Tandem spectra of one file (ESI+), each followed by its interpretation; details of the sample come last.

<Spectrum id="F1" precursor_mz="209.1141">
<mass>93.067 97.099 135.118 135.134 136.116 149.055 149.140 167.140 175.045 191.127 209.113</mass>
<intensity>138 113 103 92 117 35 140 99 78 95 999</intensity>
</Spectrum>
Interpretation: Ion formula probably C10H18NaO3+. Another ion of the same compound would help confirm this. Observed at 322 s.

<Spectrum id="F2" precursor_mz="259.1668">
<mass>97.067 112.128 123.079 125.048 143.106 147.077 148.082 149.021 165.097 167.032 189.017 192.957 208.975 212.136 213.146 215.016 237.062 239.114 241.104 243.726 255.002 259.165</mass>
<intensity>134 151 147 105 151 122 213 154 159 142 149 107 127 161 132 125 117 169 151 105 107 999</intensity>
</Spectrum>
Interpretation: Ion formula probably C15H24NaO2+. Another ion of the same compound would help confirm this. Some main peaks are unassigned, so the spectrum may be mixed. Observed at 322 s.

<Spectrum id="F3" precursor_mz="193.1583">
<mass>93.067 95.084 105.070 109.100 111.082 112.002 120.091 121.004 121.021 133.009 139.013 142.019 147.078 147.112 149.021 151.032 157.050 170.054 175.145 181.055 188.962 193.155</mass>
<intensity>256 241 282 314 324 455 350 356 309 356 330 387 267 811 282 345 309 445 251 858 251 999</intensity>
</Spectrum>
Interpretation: By mass alone: 105.070 C8H9+. No confident formula. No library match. Observed at 309 s.

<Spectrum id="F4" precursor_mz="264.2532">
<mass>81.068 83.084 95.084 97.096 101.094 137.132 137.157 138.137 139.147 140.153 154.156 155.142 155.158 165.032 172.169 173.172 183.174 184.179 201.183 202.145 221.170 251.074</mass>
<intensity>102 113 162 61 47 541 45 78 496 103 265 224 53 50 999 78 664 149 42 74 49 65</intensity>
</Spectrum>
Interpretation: No confident formula. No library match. Observed at 314 s.

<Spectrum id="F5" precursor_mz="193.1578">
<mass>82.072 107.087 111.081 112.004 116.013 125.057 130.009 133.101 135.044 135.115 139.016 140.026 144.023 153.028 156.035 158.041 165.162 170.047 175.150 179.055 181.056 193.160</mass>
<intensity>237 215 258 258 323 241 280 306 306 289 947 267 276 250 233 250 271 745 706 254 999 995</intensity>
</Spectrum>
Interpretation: Ion formula probably C13H21O+. A better scan would help confirm this. Some main peaks are unassigned, so the spectrum may be mixed. Observed at 307 s.

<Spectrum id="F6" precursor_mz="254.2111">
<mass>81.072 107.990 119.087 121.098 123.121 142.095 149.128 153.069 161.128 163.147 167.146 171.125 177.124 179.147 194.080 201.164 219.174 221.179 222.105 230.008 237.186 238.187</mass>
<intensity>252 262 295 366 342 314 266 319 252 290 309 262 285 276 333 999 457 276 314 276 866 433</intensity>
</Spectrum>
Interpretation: Ion formula probably C15H28NO2+. Some main peaks are unassigned, so the spectrum may be mixed. Observed at 321 s.

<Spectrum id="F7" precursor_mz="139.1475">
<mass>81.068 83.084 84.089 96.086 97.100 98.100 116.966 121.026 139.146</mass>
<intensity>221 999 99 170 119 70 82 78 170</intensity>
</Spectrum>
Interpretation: Ion formula probably C10H19+. A better scan would help confirm this. Observed at 311 s.
Peak assignments: 81.068: C6H9+ (C4H10 lost) | 83.084: C6H11+ (C4H8 lost) | 97.100: C7H13+ (C3H6 lost)

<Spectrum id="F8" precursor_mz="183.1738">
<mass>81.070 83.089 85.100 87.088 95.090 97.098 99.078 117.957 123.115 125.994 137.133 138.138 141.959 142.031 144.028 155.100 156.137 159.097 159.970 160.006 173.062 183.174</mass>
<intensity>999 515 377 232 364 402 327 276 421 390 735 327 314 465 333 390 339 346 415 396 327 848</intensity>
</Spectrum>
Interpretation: Ion C12H23O+, likely [M+H]+ of C12H22O; structure open. Some main peaks are unassigned, so the spectrum may be mixed. Observed at 317 s.

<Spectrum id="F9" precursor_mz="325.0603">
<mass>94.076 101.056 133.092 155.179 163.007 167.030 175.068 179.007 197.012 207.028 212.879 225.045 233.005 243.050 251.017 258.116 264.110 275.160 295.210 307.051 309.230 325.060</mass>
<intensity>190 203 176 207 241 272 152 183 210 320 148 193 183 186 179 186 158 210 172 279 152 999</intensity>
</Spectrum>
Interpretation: Mass differences fit H2O to 307.051, C6H10O5 to 163.007. No confident formula. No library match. Observed at 308 s.

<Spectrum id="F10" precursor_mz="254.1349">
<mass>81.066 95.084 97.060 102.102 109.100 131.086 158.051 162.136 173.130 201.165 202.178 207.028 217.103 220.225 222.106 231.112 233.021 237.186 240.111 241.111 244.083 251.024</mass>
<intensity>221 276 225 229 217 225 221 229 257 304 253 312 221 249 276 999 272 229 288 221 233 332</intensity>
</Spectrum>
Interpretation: By mass alone: 131.086 C10H11+, 102.102 C4H12N3+. No confident formula. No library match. Observed at 314 s.

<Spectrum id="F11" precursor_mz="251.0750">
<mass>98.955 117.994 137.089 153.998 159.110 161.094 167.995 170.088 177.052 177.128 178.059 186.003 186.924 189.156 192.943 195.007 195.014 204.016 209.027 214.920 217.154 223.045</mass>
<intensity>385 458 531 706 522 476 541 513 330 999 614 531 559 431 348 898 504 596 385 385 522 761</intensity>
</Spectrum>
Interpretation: Mass differences fit C3H6 to 209.027. No confident formula. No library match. Observed at 307 s.

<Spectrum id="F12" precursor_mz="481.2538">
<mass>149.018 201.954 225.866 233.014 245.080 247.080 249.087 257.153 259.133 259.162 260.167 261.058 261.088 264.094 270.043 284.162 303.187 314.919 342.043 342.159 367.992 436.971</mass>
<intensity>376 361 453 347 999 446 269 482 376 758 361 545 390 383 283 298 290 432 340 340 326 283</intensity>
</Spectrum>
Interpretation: Ion formula probably C22H38N2NaO8+. Another ion of the same compound would help confirm this. Observed at 310 s.
Peak assignments: 149.018: C3H5N2O5+ | 259.162: C10H24N2NaO4+ | 261.058: C8H14NaO8+ | 284.162: C16H23NNaO2+ (C6H15NO6 lost) | 303.187: C12H28N2NaO5+ (C10H10O3 lost)

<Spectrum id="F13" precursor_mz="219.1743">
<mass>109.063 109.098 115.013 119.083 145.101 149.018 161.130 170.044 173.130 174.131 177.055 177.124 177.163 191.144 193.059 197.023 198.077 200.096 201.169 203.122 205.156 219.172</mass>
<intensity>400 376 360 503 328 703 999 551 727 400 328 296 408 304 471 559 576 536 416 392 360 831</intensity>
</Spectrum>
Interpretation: Mass differences fit C2H4 to 191.144, C2H2O to 177.163. No confident formula. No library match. Observed at 308 s.

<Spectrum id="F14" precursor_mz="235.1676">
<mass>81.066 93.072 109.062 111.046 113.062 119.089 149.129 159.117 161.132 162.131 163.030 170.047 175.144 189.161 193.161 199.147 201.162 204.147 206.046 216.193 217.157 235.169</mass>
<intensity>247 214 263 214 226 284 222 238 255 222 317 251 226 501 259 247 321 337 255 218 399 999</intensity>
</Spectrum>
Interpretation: Ion formula probably C15H23O2+. A better scan would help confirm this. Some main peaks are unassigned, so the spectrum may be mixed. Observed at 307 s.

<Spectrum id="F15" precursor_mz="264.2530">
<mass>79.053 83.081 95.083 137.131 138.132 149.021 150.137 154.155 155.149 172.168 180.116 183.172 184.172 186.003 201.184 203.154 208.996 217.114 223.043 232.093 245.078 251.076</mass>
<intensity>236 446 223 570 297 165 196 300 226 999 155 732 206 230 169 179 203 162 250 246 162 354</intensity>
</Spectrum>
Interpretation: Ion formula probably C14H34NO3+. Some main peaks are unassigned, so the spectrum may be mixed. Observed at 315 s.

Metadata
Source given for the study: Homo sapiens
Acquired on: maXis
Study design: Personal beauty products brought in by volunteers were analysed by LC-MS/MS to catalogue ingredients that later appear on skin. The products were sampled before the study (T0) and when volunteers returned to their normal routine (weeks 7-9). Each run is one product from one volunteer.
Method: UPLC-Q-TOF maXis positive mode
Material: personal beauty product
Data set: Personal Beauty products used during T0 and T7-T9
